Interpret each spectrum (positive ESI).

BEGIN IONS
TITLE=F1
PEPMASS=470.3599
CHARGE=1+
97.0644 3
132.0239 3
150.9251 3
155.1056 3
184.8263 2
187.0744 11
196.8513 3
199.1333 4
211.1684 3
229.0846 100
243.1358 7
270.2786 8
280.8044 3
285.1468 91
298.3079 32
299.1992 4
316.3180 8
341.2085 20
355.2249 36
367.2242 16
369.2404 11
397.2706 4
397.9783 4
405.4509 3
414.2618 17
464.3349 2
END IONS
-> The ion is C30H48NO3+. This scan alone may not settle the call. Confidence 0.94. Observed at 25.9 min.
Fragment ions: 187.0744: C12H11O2+ | 229.0846: C14H13O3+ | 243.1358: C16H19O2+ | 270.2786: C17H36NO+ | 285.1468: C18H21O3+ | 298.3079: C19H40NO+ | 341.2085: C22H29O3+ | 355.2249: C23H31O3+ | 369.2404: C24H33O3+

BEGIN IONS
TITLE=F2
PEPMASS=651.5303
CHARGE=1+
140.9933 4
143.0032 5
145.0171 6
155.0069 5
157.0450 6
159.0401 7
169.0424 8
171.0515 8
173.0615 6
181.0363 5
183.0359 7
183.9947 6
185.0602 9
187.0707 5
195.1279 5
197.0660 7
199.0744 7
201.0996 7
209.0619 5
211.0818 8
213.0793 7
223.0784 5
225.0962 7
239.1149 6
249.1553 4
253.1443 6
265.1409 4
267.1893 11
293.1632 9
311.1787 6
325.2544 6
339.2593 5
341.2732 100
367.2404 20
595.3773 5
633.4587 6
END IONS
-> The ion is C43H71O4+. This scan alone may not settle the call. Much of the strong signal is not assigned to this ion. Observed at 25.9 min.

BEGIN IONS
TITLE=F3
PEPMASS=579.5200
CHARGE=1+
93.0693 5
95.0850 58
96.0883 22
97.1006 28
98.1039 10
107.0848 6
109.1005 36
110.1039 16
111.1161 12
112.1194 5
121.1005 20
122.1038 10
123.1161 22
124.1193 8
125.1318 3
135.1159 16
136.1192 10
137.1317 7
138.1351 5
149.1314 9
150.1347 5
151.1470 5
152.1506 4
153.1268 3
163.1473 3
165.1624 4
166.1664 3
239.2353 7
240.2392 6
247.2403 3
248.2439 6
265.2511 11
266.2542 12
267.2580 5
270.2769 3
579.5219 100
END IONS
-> Small ions: 165.1624 C12H21+, 151.1470 C11H19+, 149.1314 C11H17+, 137.1317 C10H17+, 135.1159 C10H15+, 125.1318 C9H17+, 123.1161 C9H15+, 121.1005 C9H13+, 111.1161 C8H15+, 109.1005 C8H13+, 107.0848 C8H11+, 97.1006 C7H13+, 95.0850 C7H11+, 93.0693 C7H9+. Observed at 25.9 min.

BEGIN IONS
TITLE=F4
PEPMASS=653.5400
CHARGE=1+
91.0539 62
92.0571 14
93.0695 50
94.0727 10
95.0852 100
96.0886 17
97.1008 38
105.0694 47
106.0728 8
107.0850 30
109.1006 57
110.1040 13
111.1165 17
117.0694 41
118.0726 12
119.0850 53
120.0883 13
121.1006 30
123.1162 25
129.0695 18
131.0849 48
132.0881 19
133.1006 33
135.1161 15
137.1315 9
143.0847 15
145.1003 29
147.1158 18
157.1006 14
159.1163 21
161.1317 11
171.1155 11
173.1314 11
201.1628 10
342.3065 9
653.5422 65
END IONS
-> Candidate ion formulas, none certain: C38H73N2O6+ (97% of fragment height). Small ions: 173.1314 C13H17+, 171.1155 C13H15+, 161.1317 C12H17+, 159.1163 C12H15+, 157.1006 C12H13+, 147.1158 C11H15+, 145.1003 C11H13+, 143.0847 C11H11+, 137.1315 C10H17+, 135.1161 C10H15+, 133.1006 C10H13+, 131.0849 C10H11+, 129.0695 C10H9+, 123.1162 C9H15+, 121.1006 C9H13+, 119.0850 C9H11+, 117.0694 C9H9+, 111.1165 C8H15+, 109.1006 C8H13+, 107.0850 C8H11+, 105.0694 C8H9+, 97.1008 C7H13+, 95.0852 C7H11+, 93.0695 C7H9+, 91.0539 C7H7+. Possible markers: 91.0539 (benzyl or tropylium). Observed at 26.1 min.

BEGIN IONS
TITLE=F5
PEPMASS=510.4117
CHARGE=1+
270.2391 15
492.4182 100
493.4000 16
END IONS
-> Best ion formula, uncertain: C30H56NO5+. This scan alone may not settle the call. Much of the strong signal is not assigned to this ion. Observed at 26.1 min.

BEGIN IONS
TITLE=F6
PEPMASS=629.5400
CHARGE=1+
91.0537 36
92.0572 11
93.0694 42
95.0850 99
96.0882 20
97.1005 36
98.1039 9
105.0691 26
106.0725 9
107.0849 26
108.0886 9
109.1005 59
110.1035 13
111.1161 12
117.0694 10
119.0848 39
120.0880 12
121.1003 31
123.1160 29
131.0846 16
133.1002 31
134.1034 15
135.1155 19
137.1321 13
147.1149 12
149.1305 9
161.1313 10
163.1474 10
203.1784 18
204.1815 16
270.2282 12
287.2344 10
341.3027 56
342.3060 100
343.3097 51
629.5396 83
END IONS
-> Small ions: 163.1474 C12H19+, 161.1313 C12H17+, 137.1321 C10H17+, 133.1002 C10H13+, 131.0846 C10H11+, 123.1160 C9H15+, 121.1003 C9H13+, 119.0848 C9H11+, 117.0694 C9H9+, 111.1161 C8H15+, 109.1005 C8H13+, 107.0849 C8H11+, 105.0691 C8H9+, 97.1005 C7H13+, 95.0850 C7H11+, 93.0694 C7H9+, 91.0537 C7H7+. Possible markers: 91.0537 (benzyl or tropylium). Observed at 26.2 min.

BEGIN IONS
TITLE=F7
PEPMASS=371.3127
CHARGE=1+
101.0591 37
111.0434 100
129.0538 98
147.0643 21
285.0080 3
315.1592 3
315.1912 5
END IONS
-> [M+H]+ of C22H42O4, probably Di(2-ethylhexyl) adipate, CCCCC(CC)COC(=O)CCCCC(=O)OCC(CC)CCCC. Class: Fatty Acyls. Confidence 0.76. Observed at 26.4 min.
Possible structures for C22H42O4 [M+H]+ (probability): 76% Di(2-ethylhexyl) adipate, CCCCC(CC)COC(=O)CCCCC(=O)OCC(CC)CCCC | 7% Dioctyl adipate, CCCCCCCCOC(=O)CCCCC(=O)OCCCCCCCC | 17% something else
Fragment ions: 101.0591: C5H9O2+ | 111.0434: C6H7O2+ | 129.0538: C6H9O3+ | 147.0643: C6H11O4+

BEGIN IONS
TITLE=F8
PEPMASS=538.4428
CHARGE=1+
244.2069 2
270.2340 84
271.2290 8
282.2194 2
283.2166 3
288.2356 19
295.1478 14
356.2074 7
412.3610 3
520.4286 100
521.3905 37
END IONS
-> Best ion formula, uncertain: C32H60NO5+. This scan alone may not settle the call. Observed at 26.8 min.

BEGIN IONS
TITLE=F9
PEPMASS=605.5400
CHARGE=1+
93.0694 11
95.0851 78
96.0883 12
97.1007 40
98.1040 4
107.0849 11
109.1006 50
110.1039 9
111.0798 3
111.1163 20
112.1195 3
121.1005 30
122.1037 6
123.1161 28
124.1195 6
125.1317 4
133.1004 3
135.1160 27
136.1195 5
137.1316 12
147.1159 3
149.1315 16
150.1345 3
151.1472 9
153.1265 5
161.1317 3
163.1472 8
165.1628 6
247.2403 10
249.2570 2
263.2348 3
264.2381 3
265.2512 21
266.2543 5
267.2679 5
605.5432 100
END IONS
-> Small ions: 165.1628 C12H21+, 163.1472 C12H19+, 153.1265 C10H17O+, 151.1472 C11H19+, 149.1315 C11H17+, 137.1316 C10H17+, 135.1160 C10H15+, 125.1317 C9H17+, 123.1161 C9H15+, 121.1005 C9H13+, 111.1163 C8H15+, 109.1006 C8H13+, 107.0849 C8H11+, 97.1007 C7H13+, 95.0851 C7H11+, 93.0694 C7H9+. Observed at 26.8 min.

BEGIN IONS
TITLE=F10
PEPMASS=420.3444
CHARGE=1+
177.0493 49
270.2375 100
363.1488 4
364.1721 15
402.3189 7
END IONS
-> Best ion formula, uncertain: C26H46NO3+. This scan alone may not settle the call. Much of the strong signal is not assigned to this ion. Observed at 27.3 min.

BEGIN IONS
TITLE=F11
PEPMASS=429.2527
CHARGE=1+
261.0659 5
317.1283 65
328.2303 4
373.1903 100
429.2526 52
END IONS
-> Candidate ion formulas, none certain: C16H37N4O9+ (83% of fragment height). Losses from the precursor: C4H8 to 373.1903. Observed at 27.4 min.

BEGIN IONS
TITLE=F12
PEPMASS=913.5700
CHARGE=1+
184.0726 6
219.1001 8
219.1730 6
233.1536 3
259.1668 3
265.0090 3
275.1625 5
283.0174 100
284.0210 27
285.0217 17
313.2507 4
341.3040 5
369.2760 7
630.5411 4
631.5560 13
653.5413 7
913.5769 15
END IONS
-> C47H87NaO13P+; most likely C47H87O13P as [M+Na]+. No structure assigned. Class: Glycerophospholipids. Confidence 0.81. Observed at 27.6 min.
Fragment ions: 219.1001: C13H15O3+ | 219.1730: C15H23O+ | 275.1625: C17H23O3+ | 283.0174: C6H13NaO9P+ | 341.3040: C21H41O3+ | 369.2760: C25H37O2+ | 913.5769: C47H87NaO13P+ (precursor)

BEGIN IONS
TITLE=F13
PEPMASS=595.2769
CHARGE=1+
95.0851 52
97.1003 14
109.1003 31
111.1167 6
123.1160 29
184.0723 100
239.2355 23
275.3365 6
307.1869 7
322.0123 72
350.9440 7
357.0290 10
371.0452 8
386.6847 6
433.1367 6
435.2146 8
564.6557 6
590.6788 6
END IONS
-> Candidate ion formulas, none certain: C36H39N2O6+ (72% of fragment height). Small ions: 123.1160 C9H15+, 111.1167 C8H15+, 109.1003 C8H13+, 97.1003 C7H13+, 95.0851 C7H11+. Observed at 27.7 min.

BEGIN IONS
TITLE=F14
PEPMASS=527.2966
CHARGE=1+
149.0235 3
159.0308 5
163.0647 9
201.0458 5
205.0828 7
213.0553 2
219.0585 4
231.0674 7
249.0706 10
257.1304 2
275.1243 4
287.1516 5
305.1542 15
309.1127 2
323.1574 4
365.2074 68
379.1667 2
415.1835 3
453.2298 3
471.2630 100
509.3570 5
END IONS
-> Best ion formula, uncertain: C31H43O7+. This scan alone may not settle the call. Much of the strong signal is not assigned to this ion. Observed at 27.7 min.

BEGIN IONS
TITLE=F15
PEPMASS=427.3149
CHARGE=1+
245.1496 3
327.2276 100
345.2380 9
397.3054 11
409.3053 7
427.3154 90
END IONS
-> Candidate ion formulas, none certain: C26H44NaO3+ (95% of fragment height). If right, neutral C26H44O3, [M+Na]+. Assuming C26H44NaO3+: main product ions: 409.3053 C26H42NaO2+, 397.3054 C25H42NaO2+, 345.2380 C20H34NaO3+, 327.2276 C20H32NaO2+. Losses from the precursor: CH2O to 397.3054. Observed at 27.7 min.

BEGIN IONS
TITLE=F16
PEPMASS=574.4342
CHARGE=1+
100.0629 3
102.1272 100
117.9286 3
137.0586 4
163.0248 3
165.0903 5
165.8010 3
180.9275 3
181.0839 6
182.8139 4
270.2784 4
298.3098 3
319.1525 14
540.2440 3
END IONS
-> Small ions: 165.0903 C10H13O2+, 102.1272 C6H16N+. Observed at 27.7 min.

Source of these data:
Species: Homo sapiens
Acquired on: LTQ Orbitrap Velos
Preparation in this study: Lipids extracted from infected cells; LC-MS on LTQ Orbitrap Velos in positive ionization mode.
This injection: strain: 2B4; time: 36 h post-infection; treatment: mock infection; method: lipidomics, positive ionization, LTQ Orbitrap Velos; material: cells; dose: MOI 5
Dataset: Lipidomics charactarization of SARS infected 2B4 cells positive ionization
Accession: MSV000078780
